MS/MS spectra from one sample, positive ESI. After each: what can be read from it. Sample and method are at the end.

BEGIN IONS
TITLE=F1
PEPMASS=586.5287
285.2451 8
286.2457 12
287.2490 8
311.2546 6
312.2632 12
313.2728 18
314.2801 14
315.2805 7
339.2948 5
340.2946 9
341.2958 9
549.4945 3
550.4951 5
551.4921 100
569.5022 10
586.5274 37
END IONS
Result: Ion formula probably C35H70NO5+. What was isolated is the M+2 isotope of that ion. Elutes at 452 s.

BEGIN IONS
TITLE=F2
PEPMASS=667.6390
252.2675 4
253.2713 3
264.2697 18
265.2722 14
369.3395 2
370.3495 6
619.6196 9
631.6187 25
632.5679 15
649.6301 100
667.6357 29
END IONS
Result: Ion formula probably C46H83O2+. Elutes at 522 s.
Peak formulas, by exact mass: 619.6196 = C45H79+ (CH4O2 lost); 631.6187 = C46H79+ (2 H2O lost); 649.6301 = C46H81O+ (H2O lost); 667.6357 = precursor

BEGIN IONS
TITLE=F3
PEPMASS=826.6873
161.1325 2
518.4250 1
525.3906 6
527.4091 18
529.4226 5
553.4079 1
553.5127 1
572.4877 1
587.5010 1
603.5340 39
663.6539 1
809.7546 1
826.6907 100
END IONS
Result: Ion formula probably C52H92NO6+. Elutes at 585 s.
Peak formulas, by exact mass: 161.1325 = C12H17+; 527.4091 = C34H55O4+; 603.5340 = C39H71O4+; 826.6907 = precursor

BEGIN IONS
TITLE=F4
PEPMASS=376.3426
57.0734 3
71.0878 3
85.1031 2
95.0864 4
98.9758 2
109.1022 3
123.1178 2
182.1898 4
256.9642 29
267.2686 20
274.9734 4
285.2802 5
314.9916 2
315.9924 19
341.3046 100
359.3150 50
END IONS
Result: Ion C21H46NO4+, likely [M+NH4]+ of C21H42O4; structure open. Elutes at 750 s.
Peak formulas, by exact mass: 182.1898 = C12H24N+; 267.2686 = C18H35O+; 285.2802 = C18H37O2+ (C3H9NO2 lost); 341.3046 = C21H41O3+ (H2O + NH3 lost); 359.3150 = C21H43O4+ (NH3 lost)

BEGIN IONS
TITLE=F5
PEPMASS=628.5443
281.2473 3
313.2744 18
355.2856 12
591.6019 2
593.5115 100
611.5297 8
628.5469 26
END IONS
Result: Ion formula probably C37H74NO6+. Elutes at 396 s.

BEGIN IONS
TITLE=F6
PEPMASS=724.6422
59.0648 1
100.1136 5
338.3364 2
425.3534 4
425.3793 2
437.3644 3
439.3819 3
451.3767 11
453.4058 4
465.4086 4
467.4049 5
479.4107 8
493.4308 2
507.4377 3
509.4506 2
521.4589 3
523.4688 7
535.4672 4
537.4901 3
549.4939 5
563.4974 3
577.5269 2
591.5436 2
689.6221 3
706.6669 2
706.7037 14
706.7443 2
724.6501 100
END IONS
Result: Ion formula C44H86NO6+; adduct and structure open. Elutes at 567 s.

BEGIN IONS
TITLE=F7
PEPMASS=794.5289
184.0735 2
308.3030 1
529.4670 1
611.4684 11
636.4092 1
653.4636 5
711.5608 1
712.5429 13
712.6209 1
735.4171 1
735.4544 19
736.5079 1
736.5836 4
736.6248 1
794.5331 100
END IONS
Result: Ion C42H78NNaO9P+, likely [M+Na]+ of C42H78NO9P; structure open. Class: Glycerophospholipids. Elutes at 333 s.
Peak formulas, by exact mass: 529.4670 = C35H61O3+; 735.4544 = C39H69NaO9P+ (C3H9N lost); 794.5331 = precursor

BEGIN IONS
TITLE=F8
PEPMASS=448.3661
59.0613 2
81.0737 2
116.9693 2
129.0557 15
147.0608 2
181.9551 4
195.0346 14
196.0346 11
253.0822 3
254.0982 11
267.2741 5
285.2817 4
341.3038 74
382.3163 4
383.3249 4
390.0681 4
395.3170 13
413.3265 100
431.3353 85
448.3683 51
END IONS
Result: Ion formula probably C24H50NO6+. Elutes at 218 s.
Peak formulas, by exact mass: 129.0557 = C6H9O3+; 285.2817 = C18H37O2+; 341.3038 = C21H41O3+; 395.3170 = C24H43O4+ (2 H2O + NH3 lost); 413.3265 = C24H45O5+ (H2O + NH3 lost); 431.3353 = C24H47O6+ (NH3 lost); 448.3683 = precursor

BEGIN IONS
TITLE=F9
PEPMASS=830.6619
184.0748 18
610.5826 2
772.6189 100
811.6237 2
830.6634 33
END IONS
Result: Tentatively the lipid PC 39:1 (C47H92NO8P, [M+H]+). Elutes at 440 s.
Peak formulas, by exact mass: 184.0748 = C5H15NO4P+; 772.6189 = C44H87NO7P+ (C3H6O lost); 830.6634 = precursor

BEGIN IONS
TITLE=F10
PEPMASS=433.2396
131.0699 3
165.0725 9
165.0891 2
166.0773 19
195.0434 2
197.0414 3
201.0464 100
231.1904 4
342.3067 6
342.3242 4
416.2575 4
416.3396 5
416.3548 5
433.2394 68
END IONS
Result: [M+H]+ of C28H33ClN2; best candidate, uncertain: Buclizine, CC(C)(C)c1ccc(CN2CCN(C(c3ccccc3)c3ccc(Cl)cc3)CC2)cc1. Elutes at 257 s.
Peak formulas, by exact mass: 166.0773 = C13H10+•; 433.2394 = precursor
Candidates for C28H33ClN2 [M+H]+, with the chance of each: Buclizine, CC(C)(C)c1ccc(CN2CCN(C(c3ccccc3)c3ccc(Cl)cc3)CC2)cc1: 0.50; CCCCc1ccc(CN2CCN(C(c3ccccc3)c3ccc(Cl)cc3)CC2)cc1: 0.03; not listed: 0.47

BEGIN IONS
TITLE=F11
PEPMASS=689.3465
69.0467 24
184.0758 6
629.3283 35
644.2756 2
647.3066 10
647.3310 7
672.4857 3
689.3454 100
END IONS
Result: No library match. Formula: undetermined. Precursor loses C3H6 to 647.3066, C2H4O2 to 629.3283. Elutes at 290 s.

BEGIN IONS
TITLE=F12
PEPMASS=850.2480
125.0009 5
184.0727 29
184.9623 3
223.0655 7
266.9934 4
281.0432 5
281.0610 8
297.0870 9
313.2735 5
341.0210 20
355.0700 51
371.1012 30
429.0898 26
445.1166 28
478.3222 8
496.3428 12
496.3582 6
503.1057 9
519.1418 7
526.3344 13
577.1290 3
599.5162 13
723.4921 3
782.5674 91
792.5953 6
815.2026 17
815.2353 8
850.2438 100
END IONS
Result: Likely siloxane background ion. A better scan would help confirm this. Elutes at 377 s.

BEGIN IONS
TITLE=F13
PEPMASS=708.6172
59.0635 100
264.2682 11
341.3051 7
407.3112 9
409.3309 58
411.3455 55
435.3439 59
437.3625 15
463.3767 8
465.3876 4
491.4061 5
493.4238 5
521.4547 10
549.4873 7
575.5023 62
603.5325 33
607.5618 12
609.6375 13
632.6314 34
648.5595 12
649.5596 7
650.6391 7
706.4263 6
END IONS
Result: Ion formula C43H82NO6+; adduct and structure open. Elutes at 541 s.
Peak formulas, by exact mass: 264.2682 = C18H34N+; 341.3051 = C21H41O3+; 409.3309 = C25H45O4+; 411.3455 = C25H47O4+; 437.3625 = C27H49O4+; 463.3767 = C29H51O4+; 493.4238 = C31H57O4+; 521.4547 = C33H61O4+; 549.4873 = C35H65O4+; 575.5023 = C37H67O4+; 603.5325 = C39H71O4+; 648.5595 = C40H74NO5+ (C3H8O lost)

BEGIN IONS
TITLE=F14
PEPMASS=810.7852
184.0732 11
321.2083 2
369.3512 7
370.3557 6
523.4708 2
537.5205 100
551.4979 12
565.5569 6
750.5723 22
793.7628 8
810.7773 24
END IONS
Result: Ion formula C51H104NO5+; adduct and structure open. A better scan would help confirm this. Elutes at 659 s.

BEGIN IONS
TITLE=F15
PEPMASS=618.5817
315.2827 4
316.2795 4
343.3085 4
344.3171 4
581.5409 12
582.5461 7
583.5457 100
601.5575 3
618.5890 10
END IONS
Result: Ion formula probably C40H76NO3+. Elutes at 512 s.
Peak formulas, by exact mass: 344.3171 = C20H42NO3+; 583.5457 = C40H71O2+ (H2O + NH3 lost); 618.5890 = precursor
Candidates for C40H72O3 [M+NH4]+, with the chance of each: CCCCCCCCCCCCCCCCOC(=O)CCC(C)C1CCC2C3CCC4CC(O)CCC4(C)C3CCC12C (in silico): 0.13; not listed: 0.87

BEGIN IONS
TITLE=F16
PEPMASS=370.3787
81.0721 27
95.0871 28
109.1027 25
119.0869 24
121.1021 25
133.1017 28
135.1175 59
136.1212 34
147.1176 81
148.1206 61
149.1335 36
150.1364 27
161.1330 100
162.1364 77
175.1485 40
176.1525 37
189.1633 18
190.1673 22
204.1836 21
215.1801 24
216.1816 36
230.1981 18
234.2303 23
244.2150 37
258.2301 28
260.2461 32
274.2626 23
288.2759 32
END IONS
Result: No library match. Formula: undetermined. Low-mass fragments fit 161.1330 C12H17+, 149.1335 C11H17+, 147.1176 C11H15+, 135.1175 C10H15+, 133.1017 C10H13+, 121.1021 C9H13+, 119.0869 C9H11+, 109.1027 C8H13+. Elutes at 661 s.

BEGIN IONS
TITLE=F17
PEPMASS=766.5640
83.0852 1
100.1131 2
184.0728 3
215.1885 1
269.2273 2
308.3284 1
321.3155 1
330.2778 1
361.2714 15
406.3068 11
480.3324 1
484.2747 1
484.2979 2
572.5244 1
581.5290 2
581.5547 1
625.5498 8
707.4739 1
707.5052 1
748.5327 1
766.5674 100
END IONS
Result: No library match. Formula: undetermined. Precursor loses C2H8NO4P to 625.5498. Low-mass fragments fit 100.1131 C6H14N+, 83.0852 C6H11+. Elutes at 458 s.

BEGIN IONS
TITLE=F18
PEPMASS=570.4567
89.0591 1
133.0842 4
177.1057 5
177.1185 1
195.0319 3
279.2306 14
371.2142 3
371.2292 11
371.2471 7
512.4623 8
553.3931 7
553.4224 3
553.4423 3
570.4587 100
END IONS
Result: Ion formula probably C29H64NO9+. A better scan would help confirm this. Elutes at 310 s.

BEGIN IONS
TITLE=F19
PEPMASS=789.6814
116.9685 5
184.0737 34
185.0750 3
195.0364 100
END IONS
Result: Ion formula probably C45H94N2O6P+. Elutes at 482 s.

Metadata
Source: Homo sapiens
Sample metadata: method: positive mode QTOF; material: fasted plasma; clinical group: bipolar disorder (type I)
Data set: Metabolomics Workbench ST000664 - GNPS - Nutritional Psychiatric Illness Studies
